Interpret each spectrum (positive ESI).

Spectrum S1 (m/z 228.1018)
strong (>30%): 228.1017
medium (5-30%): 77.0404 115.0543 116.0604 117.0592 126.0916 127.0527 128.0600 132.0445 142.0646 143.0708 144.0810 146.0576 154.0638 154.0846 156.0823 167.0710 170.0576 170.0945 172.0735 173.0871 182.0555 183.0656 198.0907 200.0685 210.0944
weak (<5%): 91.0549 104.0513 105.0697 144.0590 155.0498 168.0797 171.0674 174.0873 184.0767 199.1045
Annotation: Ion formula C14H14NO2+; adduct and structure open. A better scan would help confirm this. Eluted at 622 s.

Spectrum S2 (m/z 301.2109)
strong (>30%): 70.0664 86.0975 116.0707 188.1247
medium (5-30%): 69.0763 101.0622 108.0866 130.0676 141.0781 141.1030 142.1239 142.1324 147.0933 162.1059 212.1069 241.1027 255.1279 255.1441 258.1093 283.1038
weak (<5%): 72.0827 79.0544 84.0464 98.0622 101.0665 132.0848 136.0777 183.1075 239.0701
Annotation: Tentative composition C15H29N2O4+. A better scan would help confirm this. Eluted at 624 s.

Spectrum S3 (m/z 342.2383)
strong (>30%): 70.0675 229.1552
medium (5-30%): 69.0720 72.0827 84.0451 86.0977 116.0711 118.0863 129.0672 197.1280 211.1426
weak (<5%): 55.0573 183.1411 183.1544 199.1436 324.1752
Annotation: C17H32N3O4+; most likely C17H31N3O4 as [M+H]+. No structure assigned. Estimated probability 0.80. Eluted at 621 s.
Structure candidates for C17H31N3O4 [M+H]+, most likely first: diprotin A, CCC(C)C(N)C(=O)N1CCCC1C(=O)NC(C(=O)O)C(C)CC, p=24%; none of these, p=76%
Peak formulas, by exact mass: 84.0451 C4H6NO+; 116.0711 C5H10NO2+; 118.0863 C5H12NO2+; 197.1280 C10H17N2O2+; 229.1552 C11H21N2O3+

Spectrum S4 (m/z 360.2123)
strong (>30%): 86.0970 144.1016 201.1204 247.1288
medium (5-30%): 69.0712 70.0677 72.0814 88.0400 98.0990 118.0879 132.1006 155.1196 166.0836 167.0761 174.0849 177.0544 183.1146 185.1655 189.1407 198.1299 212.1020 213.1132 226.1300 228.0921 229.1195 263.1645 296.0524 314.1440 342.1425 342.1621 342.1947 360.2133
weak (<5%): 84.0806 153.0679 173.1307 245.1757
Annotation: C16H30N3O6+; most likely C16H29N3O6 as [M+H]+. No structure assigned. A better scan would help confirm this. Estimated probability 0.74. Eluted at 622 s.
Structure candidates for C16H29N3O6 [M+H]+, most likely first: Ile-Asp-Ile, CCC(C)C(N)C(=O)NC(CC(=O)O)C(=O)NC(C(=O)O)C(C)CC, p=7%; Leu-Asp-Ile, CCC(C)C(NC(=O)C(CC(=O)O)NC(=O)C(N)CC(C)C)C(=O)O, p=5%; Asp-Ile-Ile, CCC(C)C(NC(=O)C(NC(=O)C(N)CC(=O)O)C(C)CC)C(=O)O, p=5%; Leu-Asp-Leu, CC(C)CC(N)C(=O)NC(CC(=O)O)C(=O)NC(CC(C)C)C(=O)O, p=4%; Asp-Ile-Leu, CCC(C)C(NC(=O)C(N)CC(=O)O)C(=O)NC(CC(C)C)C(=O)O, p=4%; none of these, p=75%
Peak formulas, by exact mass: 72.0814 C4H10N+; 84.0806 C5H10N+; 86.0970 C5H12N+; 88.0400 C3H6NO2+; 144.1016 C7H14NO2+; 177.0544 C10H9O3+; 185.1655 C10H21N2O+; 212.1020 C9H14N3O3+; 213.1132 C11H17O4+; 226.1300 C8H20NO6+; 229.1195 C10H17N2O4+; 245.1757 C13H25O4+; 247.1288 C10H19N2O5+; 263.1645 C14H21N3O2+•; 360.2133 C16H30N3O6+ precursor

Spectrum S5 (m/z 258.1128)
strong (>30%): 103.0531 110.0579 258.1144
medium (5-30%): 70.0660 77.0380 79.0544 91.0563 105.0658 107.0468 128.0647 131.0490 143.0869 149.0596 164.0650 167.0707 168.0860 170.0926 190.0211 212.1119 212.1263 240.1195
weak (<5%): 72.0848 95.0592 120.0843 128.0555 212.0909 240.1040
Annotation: Low-mass fragments fit 105.0658 C3H9N2O2+, 79.0544 C6H7+, 70.0660 C4H8N+. Formula: undetermined. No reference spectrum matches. Eluted at 624 s.

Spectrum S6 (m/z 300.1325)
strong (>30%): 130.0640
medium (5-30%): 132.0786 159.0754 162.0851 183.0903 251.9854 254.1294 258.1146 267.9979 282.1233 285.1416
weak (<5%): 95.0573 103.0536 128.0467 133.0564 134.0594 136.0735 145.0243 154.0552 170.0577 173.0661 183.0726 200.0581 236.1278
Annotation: Tentative composition C16H18N3O3+. Another ion of the same compound would help confirm this. Eluted at 621 s.

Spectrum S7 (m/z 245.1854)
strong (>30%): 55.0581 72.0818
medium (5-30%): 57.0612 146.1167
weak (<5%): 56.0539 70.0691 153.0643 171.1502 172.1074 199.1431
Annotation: C12H25N2O3+; most likely C12H24N2O3 as [M+H]+. No structure assigned. Class: Carboxylic acids and derivatives. Estimated probability 0.90. Eluted at 618 s.
Peak formulas, by exact mass: 72.0818 C4H10N+; 146.1167 C7H16NO2+ loss of C5H9NO

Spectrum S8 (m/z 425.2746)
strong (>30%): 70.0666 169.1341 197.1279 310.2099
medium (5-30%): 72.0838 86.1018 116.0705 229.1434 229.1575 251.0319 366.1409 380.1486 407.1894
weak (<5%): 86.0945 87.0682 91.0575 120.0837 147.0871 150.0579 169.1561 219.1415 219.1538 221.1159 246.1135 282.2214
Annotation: C21H37N4O5+; most likely C21H36N4O5 as [M+H]+. No structure assigned. A better scan would help confirm this. Estimated probability 0.86. Eluted at 622 s.
Peak formulas, by exact mass: 116.0705 C5H10NO2+; 169.1341 C9H17N2O+; 197.1279 C10H17N2O2+; 282.2214 C20H28N+

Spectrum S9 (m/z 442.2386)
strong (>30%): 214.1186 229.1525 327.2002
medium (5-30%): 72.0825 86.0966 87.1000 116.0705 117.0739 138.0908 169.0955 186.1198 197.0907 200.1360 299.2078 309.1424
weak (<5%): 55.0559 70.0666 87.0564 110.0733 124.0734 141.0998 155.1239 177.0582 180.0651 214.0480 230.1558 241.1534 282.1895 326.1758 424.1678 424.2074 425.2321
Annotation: Low-mass fragments fit 116.0705 C5H10NO2+, 86.0966 C5H12N+. Formula: undetermined. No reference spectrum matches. Eluted at 621 s.

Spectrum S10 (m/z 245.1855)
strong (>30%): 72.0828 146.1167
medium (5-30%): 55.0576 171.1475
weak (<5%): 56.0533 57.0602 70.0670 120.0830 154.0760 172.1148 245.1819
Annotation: Ion formula C12H25N2O3+; adduct and structure open. A better scan would help confirm this. Some main peaks are unassigned, so the spectrum may be mixed. Eluted at 624 s.

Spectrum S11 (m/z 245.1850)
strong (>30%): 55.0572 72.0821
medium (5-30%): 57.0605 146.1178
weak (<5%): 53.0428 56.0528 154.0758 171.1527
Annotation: Tentative composition C12H25N2O3+. This spectrum alone may not be enough to confirm it. Eluted at 619 s.

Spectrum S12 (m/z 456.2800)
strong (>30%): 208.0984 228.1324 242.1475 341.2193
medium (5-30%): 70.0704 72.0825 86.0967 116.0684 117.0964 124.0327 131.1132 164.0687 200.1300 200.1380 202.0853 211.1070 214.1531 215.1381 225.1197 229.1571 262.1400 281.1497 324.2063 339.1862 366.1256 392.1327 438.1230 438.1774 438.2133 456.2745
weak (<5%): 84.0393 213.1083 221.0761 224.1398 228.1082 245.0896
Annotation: Tentative composition C21H38N5O6+. Estimated probability 0.86. Eluted at 618 s.
Peak formulas, by exact mass: 86.0967 C5H12N+; 208.0984 C11H14NO3+; 211.1070 C10H15N2O3+; 213.1083 C6H17N2O6+; 221.0761 C7H13N2O6+; 224.1398 C11H18N3O2+; 225.1197 C6H17N4O5+; 228.1082 C8H14N5O3+; 229.1571 C14H19N3+•; 242.1475 C6H20N5O5+; 262.1400 C10H20N3O5+; 281.1497 C14H21N2O4+; 324.2063 C20H26N3O+; 341.2193 C16H29N4O4+

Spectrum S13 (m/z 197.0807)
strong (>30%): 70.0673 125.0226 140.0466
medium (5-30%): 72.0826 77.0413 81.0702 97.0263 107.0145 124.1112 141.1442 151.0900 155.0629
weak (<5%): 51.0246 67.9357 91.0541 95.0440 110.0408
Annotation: Tentatively 3',5'-Dimethoxy-4'-hydroxyacetophenone, COc1cc(C(C)=O)cc(OC)c1O or a related isomer (C10H12O4, [M+H]+). Estimated probability 0.61. Eluted at 622 s.
Structure candidates for C10H12O4 [M+H]+, most likely first: 3',5'-Dimethoxy-4'-hydroxyacetophenone, COc1cc(C(C)=O)cc(OC)c1O, p=44%; none of these, p=56%
Peak formulas, by exact mass: 81.0702 C6H9+; 125.0226 C6H5O3+ loss of C4H8O; 140.0466 C7H8O3+•

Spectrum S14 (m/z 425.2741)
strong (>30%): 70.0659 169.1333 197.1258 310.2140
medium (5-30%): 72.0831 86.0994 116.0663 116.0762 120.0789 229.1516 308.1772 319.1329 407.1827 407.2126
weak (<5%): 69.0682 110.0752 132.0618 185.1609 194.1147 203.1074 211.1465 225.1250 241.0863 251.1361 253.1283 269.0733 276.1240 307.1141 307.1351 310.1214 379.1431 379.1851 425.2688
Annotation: C21H37N4O5+; most likely C21H36N4O5 as [M+H]+. No structure assigned. A better scan would help confirm this. Estimated probability 0.87. Eluted at 620 s.
Peak formulas, by exact mass: 70.0659 C4H8N+; 169.1333 C9H17N2O+; 197.1258 C5H17N4O4+; 308.1772 C19H22N3O+

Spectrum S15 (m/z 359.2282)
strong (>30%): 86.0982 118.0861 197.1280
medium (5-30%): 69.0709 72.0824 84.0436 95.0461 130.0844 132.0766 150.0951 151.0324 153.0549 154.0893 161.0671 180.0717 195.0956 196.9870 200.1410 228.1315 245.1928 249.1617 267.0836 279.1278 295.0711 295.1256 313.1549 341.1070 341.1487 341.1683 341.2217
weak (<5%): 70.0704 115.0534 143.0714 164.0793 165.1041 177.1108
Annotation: Tentative composition C16H31N4O5+. Eluted at 621 s.

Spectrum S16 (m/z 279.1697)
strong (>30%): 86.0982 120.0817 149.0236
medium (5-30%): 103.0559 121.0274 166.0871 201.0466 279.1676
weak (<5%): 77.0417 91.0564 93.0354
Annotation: C15H23N2O3+; most likely C15H22N2O3 as [M+H]+. No structure assigned. Class: Carboxylic acids and derivatives. A better scan would help confirm this. Estimated probability 0.93. Eluted at 624 s.
Peak formulas, by exact mass: 120.0817 C8H10N+; 121.0274 C7H5O2+; 149.0236 C8H5O3+; 166.0871 C9H12NO2+; 279.1676 C15H23N2O3+ precursor

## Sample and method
Source given for the study: vinegar
Mass spectrometer: Agilent 5977B,  TripleTOF5600
Material: commercial vinegar
Title: Comprehensive Metabolomic Comparison of Five Cereal Vinegars Using Non-Targeted and Chemical Isotope Labeling LC-MS Analysis
Keywords: GC-MS, LC-MS
Repository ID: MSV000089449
